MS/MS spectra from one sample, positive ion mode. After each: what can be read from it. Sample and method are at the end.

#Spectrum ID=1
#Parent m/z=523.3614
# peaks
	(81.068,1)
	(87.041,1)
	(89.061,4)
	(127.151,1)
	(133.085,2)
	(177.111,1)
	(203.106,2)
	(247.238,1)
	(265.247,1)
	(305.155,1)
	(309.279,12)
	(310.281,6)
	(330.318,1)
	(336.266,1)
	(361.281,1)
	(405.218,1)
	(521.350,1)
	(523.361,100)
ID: Ion formula probably C28H52NaO7+. The call may need more than this one scan. RT = 7.1 min.
Peaks:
203.106 C13H15O2+
309.279 C20H37O2+
523.361 C28H52NaO7+ (precursor)

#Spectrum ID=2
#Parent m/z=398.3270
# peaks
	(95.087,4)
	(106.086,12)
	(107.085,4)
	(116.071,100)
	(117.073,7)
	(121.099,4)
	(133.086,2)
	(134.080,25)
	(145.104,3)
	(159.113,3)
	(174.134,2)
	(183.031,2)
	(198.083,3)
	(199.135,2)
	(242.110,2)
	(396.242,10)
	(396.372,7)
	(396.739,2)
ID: Formula candidates: C23H44NO4+ 0.59. The first would be C23H43NO4 as [M+H]+. If C23H44NO4+: fragments: 134.080 C5H12NO3+, 116.071 C5H10NO2+, 106.086 C4H12NO2+. RT = 7.2 min

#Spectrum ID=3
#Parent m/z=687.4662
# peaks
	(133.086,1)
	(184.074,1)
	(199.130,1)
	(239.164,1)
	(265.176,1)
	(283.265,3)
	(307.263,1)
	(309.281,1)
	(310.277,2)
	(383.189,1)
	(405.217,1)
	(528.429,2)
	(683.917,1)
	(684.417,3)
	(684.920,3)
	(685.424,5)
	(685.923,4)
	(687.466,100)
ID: By mass alone: 133.086 C6H13O3+. Commonly read as 133.086 (polyethylene glycol unit), though other structures fit. RT = 7.2 min

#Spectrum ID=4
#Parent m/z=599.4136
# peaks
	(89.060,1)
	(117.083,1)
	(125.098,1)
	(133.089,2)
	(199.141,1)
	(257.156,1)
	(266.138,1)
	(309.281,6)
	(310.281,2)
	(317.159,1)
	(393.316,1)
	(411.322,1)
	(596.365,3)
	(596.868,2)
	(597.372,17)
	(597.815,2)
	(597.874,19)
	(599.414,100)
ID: By mass alone: 89.060 C4H9O2+. RT = 7.2 min

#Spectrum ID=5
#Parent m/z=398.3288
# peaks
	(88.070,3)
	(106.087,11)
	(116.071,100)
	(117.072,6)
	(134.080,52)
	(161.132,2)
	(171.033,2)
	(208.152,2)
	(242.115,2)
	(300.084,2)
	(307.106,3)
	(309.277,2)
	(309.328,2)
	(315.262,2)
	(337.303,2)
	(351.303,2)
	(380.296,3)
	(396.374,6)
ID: By mass alone: 134.080 C5H12NO3+, 116.071 C5H10NO2+. RT = 7.2 min

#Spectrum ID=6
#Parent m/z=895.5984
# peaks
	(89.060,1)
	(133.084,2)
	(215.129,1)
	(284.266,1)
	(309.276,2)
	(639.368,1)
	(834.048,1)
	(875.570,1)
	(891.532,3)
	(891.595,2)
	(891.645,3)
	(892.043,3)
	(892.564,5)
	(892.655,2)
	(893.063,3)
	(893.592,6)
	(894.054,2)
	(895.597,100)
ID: Ion formula probably C44H88NaO16+. This ion alone may not settle the call. RT = 7.2 min

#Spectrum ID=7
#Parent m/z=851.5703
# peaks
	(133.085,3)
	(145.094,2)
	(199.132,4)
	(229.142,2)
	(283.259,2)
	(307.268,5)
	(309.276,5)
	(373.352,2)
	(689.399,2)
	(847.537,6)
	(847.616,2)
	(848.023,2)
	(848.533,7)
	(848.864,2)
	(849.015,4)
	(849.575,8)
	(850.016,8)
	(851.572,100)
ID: Ion formula probably C42H84NaO15+. This ion alone may not settle the call. RT = 7.2 min

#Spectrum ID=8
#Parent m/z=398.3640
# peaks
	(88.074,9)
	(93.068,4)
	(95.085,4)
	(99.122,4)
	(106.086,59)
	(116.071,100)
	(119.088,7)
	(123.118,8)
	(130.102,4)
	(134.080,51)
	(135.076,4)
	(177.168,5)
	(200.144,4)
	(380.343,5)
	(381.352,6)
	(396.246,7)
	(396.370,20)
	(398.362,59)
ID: Ion formula probably C24H48NO3+. RT = 7.2 min.
Peaks:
106.086 C4H12NO2+
116.071 C5H10NO2+
134.080 C5H12NO3+
398.362 C24H48NO3+ (precursor)
